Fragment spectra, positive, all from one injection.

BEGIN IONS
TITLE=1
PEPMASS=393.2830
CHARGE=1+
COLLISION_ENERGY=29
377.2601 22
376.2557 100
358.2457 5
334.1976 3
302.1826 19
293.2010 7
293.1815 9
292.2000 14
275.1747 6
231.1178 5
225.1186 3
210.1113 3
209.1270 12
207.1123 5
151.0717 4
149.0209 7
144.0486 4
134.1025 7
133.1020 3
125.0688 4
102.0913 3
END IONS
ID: Losses from the precursor: NH3 to 376.2557. Fragment formulas: 376.2557 C21H34N3O3+, 292.2000 C16H26N3O2+. C21H37N4O3+; most likely C21H33N3O3 as [M+NH4]+. No structure assigned. Likely class: Benzene and substituted derivatives. Estimated probability 0.86. Elutes at 7.2 min.
Possible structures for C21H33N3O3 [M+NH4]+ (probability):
- CC(C)(C)C(=O)Nc1cc(NC(=O)C(C)(C)C)cc(NC(=O)C(C)(C)C)c1 (52%)
- N-[3,5-bis(2-methylbutanoylamino)phenyl]-2-methylbutanamide, CCC(C)C(=O)Nc1cc(NC(=O)C(C)CC)cc(NC(=O)C(C)CC)c1 (5%)
- other (43%)

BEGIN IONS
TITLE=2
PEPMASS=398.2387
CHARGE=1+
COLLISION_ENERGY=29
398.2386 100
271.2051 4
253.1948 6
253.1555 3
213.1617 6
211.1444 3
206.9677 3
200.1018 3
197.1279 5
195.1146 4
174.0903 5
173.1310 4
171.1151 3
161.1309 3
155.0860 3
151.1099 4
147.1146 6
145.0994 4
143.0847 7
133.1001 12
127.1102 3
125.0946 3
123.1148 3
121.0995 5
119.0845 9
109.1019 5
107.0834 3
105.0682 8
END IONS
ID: Tentatively CC(C)(C)C(=O)Nc1cc(NC(=O)C(C)(C)C)cc(NC(=O)C(C)(C)C)c1 (C21H33N3O3, [M+Na]+). Likely class: Benzene and substituted derivatives. This ion alone may not settle the call. Estimated probability 0.61. Elutes at 7.2 min.

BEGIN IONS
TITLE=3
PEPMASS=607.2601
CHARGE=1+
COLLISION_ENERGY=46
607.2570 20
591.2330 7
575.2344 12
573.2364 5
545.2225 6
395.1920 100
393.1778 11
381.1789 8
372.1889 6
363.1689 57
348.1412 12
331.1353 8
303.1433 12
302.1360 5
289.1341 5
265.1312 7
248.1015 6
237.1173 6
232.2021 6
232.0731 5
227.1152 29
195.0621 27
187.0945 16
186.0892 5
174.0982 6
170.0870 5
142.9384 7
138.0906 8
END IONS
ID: Losses from the precursor: CH4O to 575.2344. Assigned ions: 395.1920 C23H27N2O4+, 363.1689 C22H23N2O3+, 227.1152 C14H15N2O+, 187.0945 C9H15O4+. C33H39N2O9+; most likely C33H38N2O9 as [M+H]+. No structure assigned. Estimated probability 0.76. Elutes at 7.2 min.

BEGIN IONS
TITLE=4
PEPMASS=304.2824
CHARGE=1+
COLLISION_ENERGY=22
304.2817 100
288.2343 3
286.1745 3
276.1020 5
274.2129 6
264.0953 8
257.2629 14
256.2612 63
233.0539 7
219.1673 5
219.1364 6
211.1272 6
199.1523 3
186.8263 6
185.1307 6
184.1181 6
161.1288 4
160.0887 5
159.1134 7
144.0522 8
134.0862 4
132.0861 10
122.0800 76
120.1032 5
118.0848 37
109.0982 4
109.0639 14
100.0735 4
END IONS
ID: Peaks explained: 256.2612 C16H34NO+, 122.0800 C4H12NO3+, 118.0848 C5H12NO2+, 109.0639 C7H9O+. Ion formula probably C17H38NO3+. Estimated probability 0.69. Elutes at 7.2 min.

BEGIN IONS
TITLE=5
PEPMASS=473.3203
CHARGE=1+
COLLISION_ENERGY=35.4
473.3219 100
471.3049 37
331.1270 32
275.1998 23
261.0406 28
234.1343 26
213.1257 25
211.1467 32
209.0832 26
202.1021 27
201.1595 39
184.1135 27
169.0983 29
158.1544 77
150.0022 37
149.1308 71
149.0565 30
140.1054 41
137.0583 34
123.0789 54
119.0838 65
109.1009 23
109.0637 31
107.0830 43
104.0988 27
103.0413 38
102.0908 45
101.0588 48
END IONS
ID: By mass alone: 149.1308 C11H17+, 109.1009 C8H13+, 102.0908 C5H12NO+. No formula scored well. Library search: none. Elutes at 7.2 min.

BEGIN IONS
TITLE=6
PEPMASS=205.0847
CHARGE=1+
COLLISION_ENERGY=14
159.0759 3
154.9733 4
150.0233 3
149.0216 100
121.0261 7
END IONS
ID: Losses from the precursor: C4H8 to 149.0216. [M+H-H2O]+ of C12H14O4, probably Monobutyl phthalate, CCCCOC(=O)c1ccccc1C(=O)O. Likely class: Benzene and substituted derivatives. This scan alone may not settle the call. Estimated probability 0.76. Elutes at 7.2 min.
Possible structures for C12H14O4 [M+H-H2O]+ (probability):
- Monobutyl phthalate, CCCCOC(=O)c1ccccc1C(=O)O (76%)
- other (24%)

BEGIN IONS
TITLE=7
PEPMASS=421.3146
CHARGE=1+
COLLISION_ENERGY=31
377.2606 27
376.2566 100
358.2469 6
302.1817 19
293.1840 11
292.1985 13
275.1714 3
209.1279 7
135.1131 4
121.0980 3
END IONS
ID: Losses from the precursor: C2H7N to 376.2566. Ranked ion formulas (unconfirmed): C23H41N4O3+ 0.41. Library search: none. Elutes at 7.3 min.

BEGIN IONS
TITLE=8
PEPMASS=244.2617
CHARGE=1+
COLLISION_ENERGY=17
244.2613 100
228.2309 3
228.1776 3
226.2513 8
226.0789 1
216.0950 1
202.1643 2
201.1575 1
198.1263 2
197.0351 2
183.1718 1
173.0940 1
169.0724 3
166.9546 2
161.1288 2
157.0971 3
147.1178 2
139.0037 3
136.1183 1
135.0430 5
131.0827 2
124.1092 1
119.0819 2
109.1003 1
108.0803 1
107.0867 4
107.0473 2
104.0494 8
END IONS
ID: Losses from the precursor: H2O to 226.2513. Peaks explained: 228.2309 C14H30NO+, 226.2513 C15H32N+, 109.1003 C8H13+. Ion formula probably C15H34NO+. Elutes at 7.4 min.

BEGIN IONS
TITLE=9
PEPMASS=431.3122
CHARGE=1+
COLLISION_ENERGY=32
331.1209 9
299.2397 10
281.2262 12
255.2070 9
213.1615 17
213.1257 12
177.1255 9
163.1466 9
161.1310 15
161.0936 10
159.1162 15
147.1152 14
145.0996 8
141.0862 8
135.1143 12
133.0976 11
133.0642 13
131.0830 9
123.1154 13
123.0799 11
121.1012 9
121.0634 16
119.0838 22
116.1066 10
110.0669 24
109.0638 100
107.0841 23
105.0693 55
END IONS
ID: Assigned ions: 109.0638 C7H9O+, 105.0693 C8H9+. Ion formula probably C27H43O4+. Estimated probability 0.63. Elutes at 7.5 min.

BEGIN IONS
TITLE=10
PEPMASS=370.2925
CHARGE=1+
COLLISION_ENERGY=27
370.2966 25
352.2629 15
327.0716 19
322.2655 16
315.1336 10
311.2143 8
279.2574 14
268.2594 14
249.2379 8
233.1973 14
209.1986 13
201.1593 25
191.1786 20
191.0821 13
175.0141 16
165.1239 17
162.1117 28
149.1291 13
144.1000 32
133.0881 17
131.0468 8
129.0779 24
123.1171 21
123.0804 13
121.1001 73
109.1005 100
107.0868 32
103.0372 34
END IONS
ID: Peaks explained: 121.1001 C9H13+, 109.1005 C8H13+. Ion formula probably C21H40NO4+. Estimated probability 0.84. Elutes at 7.5 min.

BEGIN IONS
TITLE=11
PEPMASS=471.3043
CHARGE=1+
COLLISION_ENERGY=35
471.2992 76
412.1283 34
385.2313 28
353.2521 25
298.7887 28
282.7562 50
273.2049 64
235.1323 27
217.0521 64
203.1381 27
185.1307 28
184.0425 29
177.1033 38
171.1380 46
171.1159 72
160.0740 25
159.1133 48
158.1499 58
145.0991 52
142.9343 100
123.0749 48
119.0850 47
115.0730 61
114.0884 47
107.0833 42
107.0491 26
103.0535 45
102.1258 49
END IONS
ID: By mass alone: 171.1159 C13H15+, 119.0850 C9H11+, 103.0535 C8H7+. No formula scored well. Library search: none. Elutes at 7.5 min.

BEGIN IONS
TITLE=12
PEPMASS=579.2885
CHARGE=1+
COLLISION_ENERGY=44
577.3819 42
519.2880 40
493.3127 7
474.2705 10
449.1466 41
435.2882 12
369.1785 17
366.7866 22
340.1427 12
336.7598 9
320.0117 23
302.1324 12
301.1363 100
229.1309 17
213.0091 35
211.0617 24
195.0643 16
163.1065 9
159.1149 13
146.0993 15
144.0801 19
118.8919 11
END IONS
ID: Ion formula probably C32H44NaO8+. This scan alone may not settle the call. Some main peaks are unassigned, so the spectrum may be mixed. Elutes at 7.6 min.

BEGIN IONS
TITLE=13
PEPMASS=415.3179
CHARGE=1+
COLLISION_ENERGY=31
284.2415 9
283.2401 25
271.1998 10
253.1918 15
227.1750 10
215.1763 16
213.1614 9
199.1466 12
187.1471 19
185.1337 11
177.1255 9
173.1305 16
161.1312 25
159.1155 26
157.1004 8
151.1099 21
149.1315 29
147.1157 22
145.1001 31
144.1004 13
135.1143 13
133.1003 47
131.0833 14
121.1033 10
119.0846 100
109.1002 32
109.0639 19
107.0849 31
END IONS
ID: Assigned ions: 133.1003 C10H13+, 119.0846 C9H11+, 109.1002 C8H13+. C27H43O3+; most likely C27H42O3 as [M+H]+. No structure assigned. Estimated probability 0.81. Elutes at 7.7 min.
Possible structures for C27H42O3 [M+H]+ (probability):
- Smilagenone, CC1CCC2(OC1)OC1CC3C4CCC5CC(=O)CCC5(C)C4CCC3(C)C1C2C (15%)
- CC1CCC2(OC1)OC1CC3C4CCC5CCCCC5(C)C4C(=O)CC3(C)C1C2C (4%)
- other (81%)

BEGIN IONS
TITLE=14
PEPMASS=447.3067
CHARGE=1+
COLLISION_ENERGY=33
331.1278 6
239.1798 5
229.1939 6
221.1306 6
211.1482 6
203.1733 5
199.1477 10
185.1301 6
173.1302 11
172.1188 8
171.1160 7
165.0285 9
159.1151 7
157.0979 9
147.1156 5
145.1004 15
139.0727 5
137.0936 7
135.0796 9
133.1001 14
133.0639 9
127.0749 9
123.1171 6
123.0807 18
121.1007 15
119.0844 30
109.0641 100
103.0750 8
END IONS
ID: Assigned ions: 145.1004 C11H13+, 119.0844 C9H11+, 109.0641 C7H9O+. Ion formula probably C27H43O5+. Estimated probability 0.81. Elutes at 7.7 min.

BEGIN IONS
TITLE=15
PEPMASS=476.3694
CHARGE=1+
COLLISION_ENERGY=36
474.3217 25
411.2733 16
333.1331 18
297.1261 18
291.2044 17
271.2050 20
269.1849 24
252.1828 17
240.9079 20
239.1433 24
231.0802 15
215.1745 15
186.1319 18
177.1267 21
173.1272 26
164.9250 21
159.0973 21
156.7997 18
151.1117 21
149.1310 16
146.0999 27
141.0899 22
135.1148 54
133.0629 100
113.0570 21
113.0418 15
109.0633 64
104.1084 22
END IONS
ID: By mass alone: 149.1310 C11H17+. No formula scored well. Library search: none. Elutes at 7.7 min.

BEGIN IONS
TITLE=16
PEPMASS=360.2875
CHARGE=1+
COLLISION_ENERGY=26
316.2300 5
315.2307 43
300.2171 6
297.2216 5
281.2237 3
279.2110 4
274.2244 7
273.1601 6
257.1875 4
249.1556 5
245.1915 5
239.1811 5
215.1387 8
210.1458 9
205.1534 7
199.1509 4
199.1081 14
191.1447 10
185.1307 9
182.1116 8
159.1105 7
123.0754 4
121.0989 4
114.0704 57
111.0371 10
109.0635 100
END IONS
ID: Losses from the precursor: C2H7N to 315.2307. Main product ions: 315.2307 C21H31O2+, 109.0635 C7H9O+. Ion formula probably C23H38NO2+. Estimated probability 0.82. Elutes at 7.7 min.

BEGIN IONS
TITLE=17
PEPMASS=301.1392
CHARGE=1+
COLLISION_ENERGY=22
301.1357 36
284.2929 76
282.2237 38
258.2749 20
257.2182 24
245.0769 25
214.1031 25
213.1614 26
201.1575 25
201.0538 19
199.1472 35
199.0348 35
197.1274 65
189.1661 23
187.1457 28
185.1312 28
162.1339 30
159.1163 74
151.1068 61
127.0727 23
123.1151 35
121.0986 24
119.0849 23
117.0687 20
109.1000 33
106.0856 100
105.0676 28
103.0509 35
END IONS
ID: Losses from the precursor: C4H8 to 245.0769. Main product ions: 199.0348 C10H8NaO3+, 159.1163 C12H15+. Ion formula probably C16H22NaO4+. Elutes at 7.8 min.

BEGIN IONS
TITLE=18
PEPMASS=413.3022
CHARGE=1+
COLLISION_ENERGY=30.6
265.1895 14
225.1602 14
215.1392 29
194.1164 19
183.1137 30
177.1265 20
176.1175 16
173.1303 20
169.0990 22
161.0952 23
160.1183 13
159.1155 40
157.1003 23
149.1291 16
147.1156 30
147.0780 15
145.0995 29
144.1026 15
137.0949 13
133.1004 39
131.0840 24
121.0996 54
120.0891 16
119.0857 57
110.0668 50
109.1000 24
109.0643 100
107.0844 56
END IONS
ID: Fragments: 119.0857 C9H11+, 109.0643 C7H9O+. Ion formula probably C27H41O3+. Estimated probability 0.87. Elutes at 7.8 min.
Possible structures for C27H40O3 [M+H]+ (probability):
- Calcipotriol, C=C1C(=CC=C2CCCC3(C)C2CCC3C(C)C=CC(O)C2CC2)CC(O)CC1O (10%)
- other (90%)

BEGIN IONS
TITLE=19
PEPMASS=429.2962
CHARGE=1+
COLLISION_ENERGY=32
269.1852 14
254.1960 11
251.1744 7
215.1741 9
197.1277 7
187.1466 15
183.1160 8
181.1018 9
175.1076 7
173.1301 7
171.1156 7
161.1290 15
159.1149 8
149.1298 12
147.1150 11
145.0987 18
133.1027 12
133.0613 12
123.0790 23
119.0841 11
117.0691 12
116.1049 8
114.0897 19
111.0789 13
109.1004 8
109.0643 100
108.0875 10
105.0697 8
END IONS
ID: Fragments: 187.1466 C14H19+, 147.1150 C11H15+, 123.0790 C8H11O+, 117.0691 C9H9+, 111.0789 C7H11O+, 109.0643 C7H9O+. Ion formula probably C27H41O4+. Estimated probability 0.61. Elutes at 7.8 min.

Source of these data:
Source: Homo sapiens
Acquired on: Agilent 6550 QTOF
Material: follicular fluid
Method: RPLC positive mode
Sample: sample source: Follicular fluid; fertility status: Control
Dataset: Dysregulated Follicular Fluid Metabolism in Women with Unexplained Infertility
